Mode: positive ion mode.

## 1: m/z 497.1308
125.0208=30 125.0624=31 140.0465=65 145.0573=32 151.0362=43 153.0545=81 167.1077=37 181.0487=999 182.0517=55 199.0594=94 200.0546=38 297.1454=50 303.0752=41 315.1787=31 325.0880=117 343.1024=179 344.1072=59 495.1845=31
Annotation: Ion C22H25O13+, likely [M+H]+ of C22H24O13; structure open. Elutes at 173 s.
Chance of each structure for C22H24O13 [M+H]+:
  COc1cc(C(=O)OCC2OC(Oc3cc(C(=O)O)ccc3O)C(O)C(O)C2O)cc(OC)c1O (0.19)
  COc1cc(C(=O)OCC2OC(Oc3ccc(O)c(C(=O)O)c3)C(O)C(O)C2O)cc(OC)c1O (0.11)
  something else (0.70)
Annotated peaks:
  m/z 151.0362 C8H7O3+
  m/z 153.0545 C8H9O3+
  m/z 181.0487 C9H9O4+
  m/z 199.0594 C9H11O5+
  m/z 297.1454 C19H21O3+
  m/z 325.0880 C15H17O8+
  m/z 343.1024 C15H19O9+

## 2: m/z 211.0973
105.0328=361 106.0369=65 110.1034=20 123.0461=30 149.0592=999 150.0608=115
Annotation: Likely 2-(2-Hydroxyethoxy)ethyl benzoate, O=C(OCCOCCO)c1ccccc1 (C11H14O4, [M+H]+). Likely class: Benzene and substituted derivatives. Elutes at 194 s.
Chance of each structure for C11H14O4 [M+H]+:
  2-(2-Hydroxyethoxy)ethyl benzoate, O=C(OCCOCCO)c1ccccc1 (0.75)
  something else (0.25)
Annotated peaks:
  m/z 105.0328 C7H5O+ benzoyl
  m/z 149.0592 C9H9O2+ (*CCOC(=O)c1ccccc1)

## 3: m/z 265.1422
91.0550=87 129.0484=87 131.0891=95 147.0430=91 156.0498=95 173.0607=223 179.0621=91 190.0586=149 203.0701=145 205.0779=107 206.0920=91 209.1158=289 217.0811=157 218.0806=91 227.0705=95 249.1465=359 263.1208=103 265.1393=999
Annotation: Best ion formula, uncertain: C15H21O4+. Elutes at 185 s.

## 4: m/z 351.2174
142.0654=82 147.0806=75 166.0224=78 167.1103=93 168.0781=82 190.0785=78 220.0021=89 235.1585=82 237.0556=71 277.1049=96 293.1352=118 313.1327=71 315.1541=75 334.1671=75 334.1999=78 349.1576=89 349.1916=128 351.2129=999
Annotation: Best ion formula, uncertain: C20H31O5+. This scan alone may not settle the call. Elutes at 201 s.

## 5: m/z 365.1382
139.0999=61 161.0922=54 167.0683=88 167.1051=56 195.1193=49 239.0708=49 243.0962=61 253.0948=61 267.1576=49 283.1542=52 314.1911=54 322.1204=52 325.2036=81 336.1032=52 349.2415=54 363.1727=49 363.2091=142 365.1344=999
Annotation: Best ion formula, uncertain: C20H22NaO5+. This ion alone may not settle the call. Elutes at 232 s.

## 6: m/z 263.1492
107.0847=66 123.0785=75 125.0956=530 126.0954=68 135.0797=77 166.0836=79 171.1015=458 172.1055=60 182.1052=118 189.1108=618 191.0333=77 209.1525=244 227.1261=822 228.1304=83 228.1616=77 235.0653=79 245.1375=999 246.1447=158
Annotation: Tentatively the lipid MG 9:1;O2 (C12H22O6, [M+H]+). Elutes at 178 s.
Annotated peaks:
  m/z 107.0847 C8H11+
  m/z 123.0785 C8H11O+
  m/z 125.0956 C8H13O+
  m/z 135.0797 C9H11O+
  m/z 171.1015 C9H15O3+
  m/z 189.1108 C9H17O4+
  m/z 227.1261 C12H19O4+
  m/z 245.1375 C12H21O5+

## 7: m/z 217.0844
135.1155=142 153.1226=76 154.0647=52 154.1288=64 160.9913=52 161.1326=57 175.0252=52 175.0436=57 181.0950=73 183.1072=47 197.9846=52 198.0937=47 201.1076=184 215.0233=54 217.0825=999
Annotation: The ion is C11H14NaO3+. This ion alone may not settle the call. Elutes at 232 s.

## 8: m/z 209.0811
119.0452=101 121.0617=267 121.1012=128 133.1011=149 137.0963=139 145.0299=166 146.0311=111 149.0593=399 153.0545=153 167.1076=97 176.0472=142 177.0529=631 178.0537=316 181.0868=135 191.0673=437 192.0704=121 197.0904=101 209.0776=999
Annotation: Ion C11H13O4+, likely [M+H]+ of C11H12O4; structure open. Elutes at 180 s.
Chance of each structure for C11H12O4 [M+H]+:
  Sinapaldehyde, COc1cc(C=CC=O)cc(OC)c1O (0.32)
  Methyl ferulate, COC(=O)C=Cc1ccc(O)c(OC)c1 (0.04)
  something else (0.64)
Annotated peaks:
  m/z 121.1012 C9H13+
  m/z 137.0963 C9H13O+
  m/z 149.0593 C9H9O2+
  m/z 153.0545 C8H9O3+
  m/z 177.0529 C10H9O3+
  m/z 181.0868 C10H13O3+
  m/z 191.0673 C11H11O3+
  m/z 209.0776 C11H13O4+ (precursor)

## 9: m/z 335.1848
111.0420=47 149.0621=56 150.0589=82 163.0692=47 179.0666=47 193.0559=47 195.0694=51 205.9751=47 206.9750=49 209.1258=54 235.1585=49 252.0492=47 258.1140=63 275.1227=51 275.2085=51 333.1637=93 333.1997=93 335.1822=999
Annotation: Best ion formula, uncertain: C17H28NaO5+. This ion alone may not settle the call. Elutes at 229 s.

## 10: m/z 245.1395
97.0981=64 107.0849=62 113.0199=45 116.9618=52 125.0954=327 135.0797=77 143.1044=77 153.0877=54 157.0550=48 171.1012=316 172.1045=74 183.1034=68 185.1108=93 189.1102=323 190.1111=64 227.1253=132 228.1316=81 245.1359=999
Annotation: The ion is C12H21O5+. Elutes at 177 s.
Annotated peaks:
  m/z 107.0849 C8H11+
  m/z 125.0954 C8H13O+
  m/z 135.0797 C9H11O+
  m/z 143.1044 C8H15O2+
  m/z 171.1012 C9H15O3+
  m/z 189.1102 C9H17O4+
  m/z 227.1253 C12H19O4+
  m/z 245.1359 C12H21O5+ (precursor)

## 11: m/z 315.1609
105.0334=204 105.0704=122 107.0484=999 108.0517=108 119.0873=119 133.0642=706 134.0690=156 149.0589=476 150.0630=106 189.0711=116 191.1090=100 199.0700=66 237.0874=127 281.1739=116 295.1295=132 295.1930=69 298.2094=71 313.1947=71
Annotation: Likely Platyphyllonol, O=C(CCc1ccc(O)cc1)CC(O)CCc1ccc(O)cc1 or a close isomer (C19H22O4, [M+H]+). Likely class: Diarylheptanoids. Elutes at 192 s.
Chance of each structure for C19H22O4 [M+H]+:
  Platyphyllonol, O=C(CCc1ccc(O)cc1)CC(O)CCc1ccc(O)cc1 (0.34)
  something else (0.66)
Annotated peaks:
  m/z 105.0334 C7H5O+
  m/z 105.0704 C8H9+
  m/z 107.0484 C7H7O+
  m/z 133.0642 C9H9O+
  m/z 149.0589 C9H9O2+
  m/z 237.0874 C16H13O2+

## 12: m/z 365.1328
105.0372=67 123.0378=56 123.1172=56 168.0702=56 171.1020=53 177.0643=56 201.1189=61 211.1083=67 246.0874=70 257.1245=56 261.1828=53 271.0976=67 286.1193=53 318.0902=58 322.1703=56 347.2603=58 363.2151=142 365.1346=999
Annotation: Best ion formula, uncertain: C20H22NaO5+. This ion alone may not settle the call. Elutes at 231 s.

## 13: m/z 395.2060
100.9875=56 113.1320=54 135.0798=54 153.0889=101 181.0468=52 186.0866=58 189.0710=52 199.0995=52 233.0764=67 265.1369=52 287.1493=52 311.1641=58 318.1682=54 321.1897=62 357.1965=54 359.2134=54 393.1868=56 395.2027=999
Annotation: Best ion formula, uncertain: C19H32NaO7+. This ion alone may not settle the call. Elutes at 186 s.
Annotated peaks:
  m/z 100.9875 C3HO4+
  m/z 113.1320 C8H17+
  m/z 135.0798 C9H11O+
  m/z 233.0764 C11H14NaO4+
  m/z 265.1369 C13H22NaO4+
  m/z 287.1493 C14H23O6+
  m/z 321.1897 C15H29O7+
  m/z 395.2027 C19H32NaO7+ (precursor)

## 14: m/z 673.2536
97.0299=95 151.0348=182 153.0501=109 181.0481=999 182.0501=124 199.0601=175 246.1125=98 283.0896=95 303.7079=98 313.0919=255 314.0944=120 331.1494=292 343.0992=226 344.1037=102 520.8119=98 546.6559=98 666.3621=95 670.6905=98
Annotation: Best ion formula, uncertain: C34H41O14+. This scan alone may not settle the call. Elutes at 208 s.
Annotated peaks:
  m/z 181.0481 C9H9O4+
  m/z 199.0601 C9H11O5+
  m/z 313.0919 C14H17O8+
  m/z 343.0992 C15H19O9+

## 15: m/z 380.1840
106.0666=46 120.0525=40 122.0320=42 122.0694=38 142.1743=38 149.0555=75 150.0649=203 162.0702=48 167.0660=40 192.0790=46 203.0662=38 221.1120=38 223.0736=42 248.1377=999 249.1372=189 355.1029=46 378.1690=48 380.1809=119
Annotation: Likely CCCCCC(=O)Cc1cnc2ccn(C3OC(CO)C(O)C3O)c(=O)n12 (C18H25N3O6, [M+H]+). Likely class: Pyrimidine nucleosides. Elutes at 183 s.
Chance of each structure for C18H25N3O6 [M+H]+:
  CCCCCC(=O)Cc1cnc2ccn(C3OC(CO)C(O)C3O)c(=O)n12 (0.73)
  something else (0.27)
Annotated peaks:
  m/z 149.0555 C4H9N2O4+
  m/z 150.0649 C7H8N3O+
  m/z 167.0660 C4H11N2O5+
  m/z 192.0790 C14H10N+
  m/z 223.0736 C15H11O2+
  m/z 248.1377 C13H18N3O2+ (*n1ccc2ncc(CC(=O)CCCCC)n2c1=O)
  m/z 249.1372 C17H17N2+
  m/z 380.1809 C18H26N3O6+ (precursor)

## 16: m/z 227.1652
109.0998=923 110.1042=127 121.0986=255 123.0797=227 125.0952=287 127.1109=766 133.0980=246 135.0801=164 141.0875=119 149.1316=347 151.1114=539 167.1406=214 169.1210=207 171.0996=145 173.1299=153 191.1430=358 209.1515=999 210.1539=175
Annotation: Ion C13H23O3+, likely [M+H]+ of C13H22O3; structure open. Elutes at 177 s.
Chance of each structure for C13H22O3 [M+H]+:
  6,6-dimethyl-2,5,10-undecanetrione, CC(=O)CCCC(C)(C)C(=O)CCC(C)=O (0.19)
  something else (0.81)
Annotated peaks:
  m/z 109.0998 C8H13+
  m/z 121.0986 C9H13+
  m/z 123.0797 C8H11O+
  m/z 125.0952 C8H13O+
  m/z 127.1109 C8H15O+
  m/z 149.1316 C11H17+
  m/z 151.1114 C10H15O+
  m/z 167.1406 C11H19O+
  m/z 169.1210 C10H17O2+
  m/z 171.0996 C9H15O3+
  m/z 173.1299 C13H17+
  m/z 191.1430 C13H19O+
  m/z 209.1515 C13H21O2+

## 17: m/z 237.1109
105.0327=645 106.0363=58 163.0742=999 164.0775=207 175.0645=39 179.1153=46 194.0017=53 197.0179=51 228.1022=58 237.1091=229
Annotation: Best ion formula, uncertain: C13H17O4+. This scan alone may not settle the call. Elutes at 238 s.
Annotated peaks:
  m/z 105.0327 C7H5O+
  m/z 163.0742 C10H11O2+
  m/z 237.1091 C13H17O4+ (precursor)

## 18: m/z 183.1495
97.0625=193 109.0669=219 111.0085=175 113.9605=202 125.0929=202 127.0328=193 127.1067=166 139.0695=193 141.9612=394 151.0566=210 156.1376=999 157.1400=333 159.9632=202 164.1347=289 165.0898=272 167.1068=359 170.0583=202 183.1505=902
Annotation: The ion is C10H19N2O+. This scan alone may not settle the call. Much of the strong signal is not assigned to this ion. Elutes at 193 s.

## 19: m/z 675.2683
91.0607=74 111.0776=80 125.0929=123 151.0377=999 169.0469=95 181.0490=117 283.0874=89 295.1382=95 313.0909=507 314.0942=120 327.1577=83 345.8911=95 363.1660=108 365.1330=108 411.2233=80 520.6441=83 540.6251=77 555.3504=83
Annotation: Best ion formula, uncertain: C34H43O14+. Elutes at 209 s.
Chance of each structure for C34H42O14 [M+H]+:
  COc1cc(CC(CO)C(CO)Cc2ccc(OC3OC(COC(=O)c4ccc(O)c(OC)c4)C(O)C(O)C3O)c(OC)c2)ccc1O (0.20)
  something else (0.80)
Annotated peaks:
  m/z 151.0377 C8H7O3+
  m/z 169.0469 C8H9O4+
  m/z 181.0490 C9H9O4+
  m/z 295.1382 C12H23O8+
  m/z 313.0909 C14H17O8+
  m/z 327.1577 C20H23O4+
  m/z 363.1660 C16H27O9+
  m/z 411.2233 C18H35O10+

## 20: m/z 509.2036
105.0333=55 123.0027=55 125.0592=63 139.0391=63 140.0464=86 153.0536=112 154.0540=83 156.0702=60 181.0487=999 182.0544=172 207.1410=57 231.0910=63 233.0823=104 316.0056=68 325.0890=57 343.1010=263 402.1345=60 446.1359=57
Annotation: Ion C25H33O11+, likely [M+H]+ of C25H32O11; structure open. Likely class: Tannins. This scan alone may not settle the call. Elutes at 194 s.
Annotated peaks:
  m/z 105.0333 C7H5O+
  m/z 125.0592 C7H9O2+
  m/z 139.0391 C7H7O3+
  m/z 153.0536 C8H9O3+
  m/z 181.0487 C9H9O4+
  m/z 233.0823 C13H13O4+
  m/z 325.0890 C15H17O8+
  m/z 343.1010 C15H19O9+

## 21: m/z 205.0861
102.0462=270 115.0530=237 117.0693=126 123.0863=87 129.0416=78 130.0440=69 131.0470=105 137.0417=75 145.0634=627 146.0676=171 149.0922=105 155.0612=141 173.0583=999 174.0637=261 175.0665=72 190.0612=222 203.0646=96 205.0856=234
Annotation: Ion C12H13O3+, likely [M+H]+ of C12H12O3; structure open. Elutes at 181 s.
Annotated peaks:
  m/z 115.0530 C9H7+
  m/z 117.0693 C9H9+
  m/z 131.0470 C9H7O+
  m/z 145.0634 C10H9O+
  m/z 173.0583 C11H9O2+
  m/z 205.0856 C12H13O3+ (precursor)

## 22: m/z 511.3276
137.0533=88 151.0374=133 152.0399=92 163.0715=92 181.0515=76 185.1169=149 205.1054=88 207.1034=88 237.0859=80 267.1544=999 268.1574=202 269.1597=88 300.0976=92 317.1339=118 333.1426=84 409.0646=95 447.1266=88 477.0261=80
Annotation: Best ion formula, uncertain: C26H48NaO8+. This scan alone may not settle the call. Elutes at 174 s.
Chance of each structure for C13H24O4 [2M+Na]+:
  Brassylic acid, O=C(O)CCCCCCCCCCCC(=O)O (0.30)
  something else (0.70)
Annotated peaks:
  m/z 163.0715 C8H12NaO2+
  m/z 185.1169 C10H17O3+
  m/z 205.1054 C9H17O5+

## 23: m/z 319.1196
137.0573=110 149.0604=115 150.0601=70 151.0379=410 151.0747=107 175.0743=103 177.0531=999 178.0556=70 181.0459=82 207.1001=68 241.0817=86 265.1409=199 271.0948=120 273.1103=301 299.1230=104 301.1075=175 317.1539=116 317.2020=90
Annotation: Best ion formula, uncertain: C17H19O6+. Elutes at 171 s.
Chance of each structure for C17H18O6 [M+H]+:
  COc1cc(C(=O)C(CO)c2ccc(O)c(OC)c2)ccc1O (0.11)
  COc1ccc(C2CC(=O)C3=C(CC(=O)C(C)C3O)O2)cc1O (0.06)
  COc1ccc(O)c(C(=O)C(CO)c2ccc(OC)c(O)c2)c1 (0.04)
  COc1ccc(C(=O)C(O)Cc2ccc(O)c(OC)c2)c(O)c1 (0.03)
  something else (0.76)
Annotated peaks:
  m/z 137.0573 C8H9O2+
  m/z 149.0604 C9H9O2+
  m/z 151.0379 C8H7O3+
  m/z 151.0747 C9H11O2+
  m/z 175.0743 C11H11O2+
  m/z 177.0531 C10H9O3+
  m/z 207.1001 C12H15O3+
  m/z 241.0817 C15H13O3+
  m/z 271.0948 C16H15O4+
  m/z 273.1103 C16H17O4+
  m/z 301.1075 C17H17O5+

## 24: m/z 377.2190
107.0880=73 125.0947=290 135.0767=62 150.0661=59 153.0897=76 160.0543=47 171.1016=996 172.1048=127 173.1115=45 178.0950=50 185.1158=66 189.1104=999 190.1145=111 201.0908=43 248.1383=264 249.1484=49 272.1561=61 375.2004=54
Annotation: Best ion formula, uncertain: C18H33O8+. Elutes at 184 s.
Annotated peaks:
  m/z 125.0947 C8H13O+
  m/z 153.0897 C9H13O2+
  m/z 171.1016 C9H15O3+
  m/z 185.1158 C10H17O3+
  m/z 189.1104 C9H17O4+
  m/z 201.0908 C13H13O2+
  m/z 249.1484 C15H21O3+

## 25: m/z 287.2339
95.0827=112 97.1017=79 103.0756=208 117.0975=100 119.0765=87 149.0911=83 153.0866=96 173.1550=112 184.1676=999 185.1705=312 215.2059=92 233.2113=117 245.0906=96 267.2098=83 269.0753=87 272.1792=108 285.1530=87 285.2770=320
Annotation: Best ion formula, uncertain: C15H31N2O3+. Elutes at 193 s.
Chance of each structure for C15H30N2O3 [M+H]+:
  carboxymethyl-dimethyl-[3-(octanoylamino)propyl]azanium, CCCCCCCC(=O)NCCC[N+](C)(C)CC(=O)[O-] (0.44)
  something else (0.56)
Annotated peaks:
  m/z 97.1017 C7H13+
  m/z 103.0756 C5H11O2+
  m/z 149.0911 C5H13N2O3+
  m/z 184.1676 C11H22NO+
  m/z 233.2113 C13H29O3+

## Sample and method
Organism or sample type: Homo sapiens
Mass spectrometer: maXis
Study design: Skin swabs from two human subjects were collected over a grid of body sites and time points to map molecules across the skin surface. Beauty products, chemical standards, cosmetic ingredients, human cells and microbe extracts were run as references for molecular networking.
Material: skin swab
Study: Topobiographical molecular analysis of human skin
